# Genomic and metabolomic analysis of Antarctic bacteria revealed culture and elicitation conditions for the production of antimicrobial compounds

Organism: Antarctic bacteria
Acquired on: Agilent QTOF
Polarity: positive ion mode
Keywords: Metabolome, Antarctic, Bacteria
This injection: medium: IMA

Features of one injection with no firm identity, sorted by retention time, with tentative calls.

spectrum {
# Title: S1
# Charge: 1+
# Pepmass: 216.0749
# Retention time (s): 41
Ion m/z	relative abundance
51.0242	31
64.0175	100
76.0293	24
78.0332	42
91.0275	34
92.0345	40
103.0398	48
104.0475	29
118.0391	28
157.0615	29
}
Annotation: Ion C11H10N3O2+, likely [M+H]+ of C11H9N3O2; structure open. This scan alone may not settle the call. (p = 0.78).
Peak formulas, by exact mass: 51.0242: C4H3+ | 64.0175: C4H2N+ | 78.0332: C5H4N+ | 91.0275: C5H3N2+ | 104.0475: C7H6N+ | 118.0391: C6H4N3+ (loss of C5H6O2)

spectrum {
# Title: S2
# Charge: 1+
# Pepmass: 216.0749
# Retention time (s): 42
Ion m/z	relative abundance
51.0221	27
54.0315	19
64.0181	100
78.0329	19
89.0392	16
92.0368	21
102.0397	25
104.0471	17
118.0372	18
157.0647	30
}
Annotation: Tentative composition C11H10N3O2+. This scan alone may not settle the call. (p = 0.83).
Peak formulas, by exact mass: 51.0221: C4H3+ | 64.0181: C4H2N+ | 78.0329: C5H4N+ | 89.0392: C7H5+

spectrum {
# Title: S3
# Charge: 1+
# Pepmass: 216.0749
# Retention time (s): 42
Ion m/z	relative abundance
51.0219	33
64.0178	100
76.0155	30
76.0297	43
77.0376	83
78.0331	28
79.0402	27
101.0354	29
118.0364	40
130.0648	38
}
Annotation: Tentative composition C11H10N3O2+. This scan alone may not settle the call. (p = 0.79).
Peak formulas, by exact mass: 51.0219: C4H3+ | 64.0178: C4H2N+ | 77.0376: C6H5+ | 78.0331: C5H4N+ | 101.0354: C3H5N2O2+ | 130.0648: C9H8N+ (loss of C2H2N2O2)

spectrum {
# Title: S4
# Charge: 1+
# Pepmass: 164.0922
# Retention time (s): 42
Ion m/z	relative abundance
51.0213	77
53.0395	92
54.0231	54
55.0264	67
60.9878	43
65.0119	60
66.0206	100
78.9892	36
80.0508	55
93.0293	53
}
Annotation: [M+H]+ of C7H9N5; best candidate, uncertain: 6-dimethylaminopurine, CN(C)c1ncnc2nc[nH]c12. (p = 0.58).
Peak formulas, by exact mass: 51.0213: C4H3+ | 53.0395: C4H5+ | 65.0119: C3HN2+ (loss of C4H9N3) | 80.0508: C5H6N+ (loss of C2H4N4)
Chance of each structure for C7H9N5 [M+H]+: 6-dimethylaminopurine, CN(C)c1ncnc2nc[nH]c12: 58% | not listed: 42%

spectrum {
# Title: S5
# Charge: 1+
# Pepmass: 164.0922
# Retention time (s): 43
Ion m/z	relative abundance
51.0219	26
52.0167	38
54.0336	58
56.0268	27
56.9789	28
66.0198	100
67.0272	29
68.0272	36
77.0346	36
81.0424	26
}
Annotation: Ion C7H10N5+, likely [M+H]+ of C7H9N5; structure open. Much of the strong signal is not assigned to this ion.

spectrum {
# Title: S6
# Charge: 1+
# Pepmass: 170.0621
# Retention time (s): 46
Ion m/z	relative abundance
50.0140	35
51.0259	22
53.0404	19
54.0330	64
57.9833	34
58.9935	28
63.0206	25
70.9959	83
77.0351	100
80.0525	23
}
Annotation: The ion is C8H12NOS+. This scan alone may not settle the call. Much of the strong signal is not assigned to this ion.

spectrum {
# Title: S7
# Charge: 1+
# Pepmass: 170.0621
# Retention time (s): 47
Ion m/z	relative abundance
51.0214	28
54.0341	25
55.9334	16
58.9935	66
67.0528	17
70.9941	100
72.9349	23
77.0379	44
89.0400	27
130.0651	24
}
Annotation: The ion is C8H12NOS+. This scan alone may not settle the call. (p = 0.93).
Peak formulas, by exact mass: 51.0214: C4H3+ | 54.0341: C3H4N+ | 58.9935: C2H3S+ | 67.0528: C5H7+ | 70.9941: C3H3S+ (loss of C5H9NO) | 77.0379: C6H5+ (loss of C2H7NOS)

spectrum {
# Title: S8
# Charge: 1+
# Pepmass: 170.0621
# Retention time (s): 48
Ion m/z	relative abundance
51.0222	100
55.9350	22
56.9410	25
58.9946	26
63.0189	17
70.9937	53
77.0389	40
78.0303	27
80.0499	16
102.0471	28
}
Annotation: The ion is C8H12NOS+. This scan alone may not settle the call. (p = 0.93).
Peak formulas, by exact mass: 51.0222: C4H3+ | 58.9946: C2H3S+ | 70.9937: C3H3S+ (loss of C5H9NO) | 77.0389: C6H5+ (loss of C2H7NOS) | 80.0499: C5H6N+ (loss of C3H6OS)
